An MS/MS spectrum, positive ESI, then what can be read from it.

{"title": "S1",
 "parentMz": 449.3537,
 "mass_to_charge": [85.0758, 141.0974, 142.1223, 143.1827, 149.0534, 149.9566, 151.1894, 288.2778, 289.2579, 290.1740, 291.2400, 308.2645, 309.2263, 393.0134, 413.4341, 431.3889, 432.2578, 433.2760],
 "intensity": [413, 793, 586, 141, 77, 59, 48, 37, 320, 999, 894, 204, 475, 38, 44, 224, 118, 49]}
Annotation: Small ions: 142.1223 C8H16NO+, 85.0758 C4H9N2+. Retention time: 4736 s.

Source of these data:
Organism or sample type: Homo sapiens
MS platform: LTQ Orbitrap Velos
Preparation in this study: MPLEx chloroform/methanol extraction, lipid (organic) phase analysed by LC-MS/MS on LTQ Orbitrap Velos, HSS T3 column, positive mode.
Run details: time: 36 h; treatment: icMERS-CoV infection; material: primary human microvascular endothelial cells; method: lipidomics, positive mode, HSS T3 column, LTQ Orbitrap Velos; extract: MPLEx chloroform phase (lipids)
Study: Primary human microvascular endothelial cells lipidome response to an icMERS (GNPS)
Keywords: omics, lipidomics, MERS-CoV
